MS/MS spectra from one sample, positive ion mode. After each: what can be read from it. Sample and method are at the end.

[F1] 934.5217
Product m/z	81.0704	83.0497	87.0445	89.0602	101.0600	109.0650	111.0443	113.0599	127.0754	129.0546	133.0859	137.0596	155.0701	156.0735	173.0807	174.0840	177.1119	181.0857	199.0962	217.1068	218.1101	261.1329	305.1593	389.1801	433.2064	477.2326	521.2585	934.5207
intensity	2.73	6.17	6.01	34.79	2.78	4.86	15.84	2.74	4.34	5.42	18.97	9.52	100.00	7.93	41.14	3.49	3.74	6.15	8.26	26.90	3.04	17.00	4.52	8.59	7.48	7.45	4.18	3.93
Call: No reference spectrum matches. No confident formula. By mass alone: 89.0602 C4H9O2+, 87.0445 C4H7O2+. Retention 4.5 min.

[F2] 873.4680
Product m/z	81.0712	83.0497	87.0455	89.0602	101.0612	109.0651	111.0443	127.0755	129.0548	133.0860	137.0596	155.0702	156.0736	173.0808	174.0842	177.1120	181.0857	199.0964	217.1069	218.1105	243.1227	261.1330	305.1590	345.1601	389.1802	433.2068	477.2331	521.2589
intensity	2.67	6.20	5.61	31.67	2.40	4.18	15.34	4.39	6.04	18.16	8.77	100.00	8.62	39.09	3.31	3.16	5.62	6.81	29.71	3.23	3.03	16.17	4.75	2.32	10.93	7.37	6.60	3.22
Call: Ion formula probably C40H73O20+. Another ion of the same compound would help confirm this. Confidence 0.68. Retention 4.5 min.
Peak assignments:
- 477.2331: C22H37O11+
- 433.2068: C20H33O10+
- 389.1802: C18H29O9+
- 305.1590: C14H25O7+
- 261.1330: C12H21O6+
- 217.1069: C10H17O5+
- 199.0964: C10H15O4+
- 181.0857: C10H13O3+
- 173.0808: C8H13O4+
- 137.0596: C8H9O2+
- 129.0548: C6H9O3+
- 127.0755: C7H11O2+
- 111.0443: C6H7O2+
- 109.0651: C7H9O+
- 89.0602: C4H9O2+
- 87.0455: C4H7O2+
- 83.0497: C5H7O+

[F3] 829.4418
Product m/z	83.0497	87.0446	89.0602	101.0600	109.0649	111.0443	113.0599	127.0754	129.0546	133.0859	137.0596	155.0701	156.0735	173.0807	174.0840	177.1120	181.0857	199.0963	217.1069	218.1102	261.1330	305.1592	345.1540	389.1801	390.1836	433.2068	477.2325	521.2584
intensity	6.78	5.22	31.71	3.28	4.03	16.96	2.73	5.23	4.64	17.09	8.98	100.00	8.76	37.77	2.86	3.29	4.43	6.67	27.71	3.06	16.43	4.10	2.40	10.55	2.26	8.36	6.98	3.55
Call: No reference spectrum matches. No confident formula. By mass alone: 89.0602 C4H9O2+, 87.0446 C4H7O2+. Retention 4.5 min.

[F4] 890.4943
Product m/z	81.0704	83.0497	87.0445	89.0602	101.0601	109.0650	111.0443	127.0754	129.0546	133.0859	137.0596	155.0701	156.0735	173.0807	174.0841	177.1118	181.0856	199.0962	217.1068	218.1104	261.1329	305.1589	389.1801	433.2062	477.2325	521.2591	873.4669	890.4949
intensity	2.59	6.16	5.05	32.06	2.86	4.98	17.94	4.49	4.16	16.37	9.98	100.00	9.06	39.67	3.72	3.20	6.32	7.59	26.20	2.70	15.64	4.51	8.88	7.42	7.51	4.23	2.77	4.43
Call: Ion formula probably C40H76NO20+. Confidence 0.85. Retention 4.5 min.
Peak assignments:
- 890.4949: C40H76NO20+ (precursor)
- 521.2591: C24H41O12+
- 477.2325: C22H37O11+
- 433.2062: C20H33O10+
- 389.1801: C18H29O9+
- 305.1589: C14H25O7+
- 261.1329: C12H21O6+
- 217.1068: C10H17O5+
- 199.0962: C10H15O4+
- 181.0856: C10H13O3+
- 173.0807: C8H13O4+
- 137.0596: C8H9O2+
- 129.0546: C6H9O3+
- 127.0754: C7H11O2+
- 111.0443: C6H7O2+
- 109.0650: C7H9O+
- 89.0602: C4H9O2+
- 87.0445: C4H7O2+
- 83.0497: C5H7O+

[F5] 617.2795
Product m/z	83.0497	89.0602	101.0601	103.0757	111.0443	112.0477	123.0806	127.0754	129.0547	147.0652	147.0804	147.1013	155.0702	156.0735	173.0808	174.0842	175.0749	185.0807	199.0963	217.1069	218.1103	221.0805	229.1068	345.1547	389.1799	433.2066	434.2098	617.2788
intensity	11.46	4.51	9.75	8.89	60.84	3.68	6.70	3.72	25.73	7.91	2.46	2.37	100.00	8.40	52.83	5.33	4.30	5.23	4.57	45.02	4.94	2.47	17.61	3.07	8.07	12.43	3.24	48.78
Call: C27H46NaO14+; most likely C27H46O14 as [M+Na]+. No structure assigned. Another ion of the same compound would help confirm this. Confidence 0.75. Retention 4.5 min.
Peak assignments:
- 617.2788: C27H46NaO14+ (precursor)
- 199.0963: C10H15O4+
- 185.0807: C9H13O4+
- 175.0749: C11H11O2+
- 173.0808: C8H13O4+
- 147.0652: C6H11O4+
- 129.0547: C6H9O3+
- 123.0806: C8H11O+
- 111.0443: C6H7O2+
- 103.0757: C5H11O2+
- 101.0601: C5H9O2+
- 89.0602: C4H9O2+
- 83.0497: C5H7O+

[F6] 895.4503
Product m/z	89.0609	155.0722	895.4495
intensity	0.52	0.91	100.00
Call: Ion formula probably C40H72NaO20+. Another ion of the same compound would help confirm this. Retention 4.5 min.

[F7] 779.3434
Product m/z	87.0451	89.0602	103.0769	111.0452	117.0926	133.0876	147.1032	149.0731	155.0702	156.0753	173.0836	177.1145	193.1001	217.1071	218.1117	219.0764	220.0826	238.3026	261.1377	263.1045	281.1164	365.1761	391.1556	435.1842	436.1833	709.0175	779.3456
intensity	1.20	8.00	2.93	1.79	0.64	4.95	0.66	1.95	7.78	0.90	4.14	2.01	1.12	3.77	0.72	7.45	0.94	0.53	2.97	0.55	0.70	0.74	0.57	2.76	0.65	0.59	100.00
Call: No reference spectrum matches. No confident formula. By mass alone: 117.0926 C6H13O2+, 111.0452 C6H7O2+, 103.0769 C5H11O2+, 89.0602 C4H9O2+, 87.0451 C4H7O2+. Retention 4.4 min.

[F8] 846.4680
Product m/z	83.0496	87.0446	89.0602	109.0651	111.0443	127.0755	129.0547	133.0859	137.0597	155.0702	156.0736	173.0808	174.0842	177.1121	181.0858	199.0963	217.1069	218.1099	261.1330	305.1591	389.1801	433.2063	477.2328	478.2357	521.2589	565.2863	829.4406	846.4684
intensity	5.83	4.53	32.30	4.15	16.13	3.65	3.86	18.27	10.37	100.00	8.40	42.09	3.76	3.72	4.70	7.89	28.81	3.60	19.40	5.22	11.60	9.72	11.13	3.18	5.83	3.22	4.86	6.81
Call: Ion formula probably C38H72NO19+. Confidence 0.53. Retention 4.5 min.
Peak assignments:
- 846.4684: C38H72NO19+ (precursor)
- 829.4406: C38H69O19+ (NH3 lost)
- 521.2589: C24H41O12+
- 477.2328: C22H37O11+
- 433.2063: C20H33O10+
- 389.1801: C18H29O9+
- 305.1591: C14H25O7+
- 261.1330: C12H21O6+
- 217.1069: C10H17O5+
- 199.0963: C10H15O4+
- 181.0858: C10H13O3+
- 173.0808: C8H13O4+
- 137.0597: C8H9O2+
- 111.0443: C6H7O2+
- 109.0651: C7H9O+
- 89.0602: C4H9O2+
- 87.0446: C4H7O2+
- 83.0496: C5H7O+

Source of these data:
Sample origin: Homo sapiens
Mass spectrometer: Q Exactive
Study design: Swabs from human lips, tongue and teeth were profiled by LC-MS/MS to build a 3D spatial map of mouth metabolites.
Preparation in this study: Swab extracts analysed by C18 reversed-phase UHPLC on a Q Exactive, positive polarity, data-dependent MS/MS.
Method: C18 RP-UHPLC, Q Exactive, positive mode
Material: mouth swab
Data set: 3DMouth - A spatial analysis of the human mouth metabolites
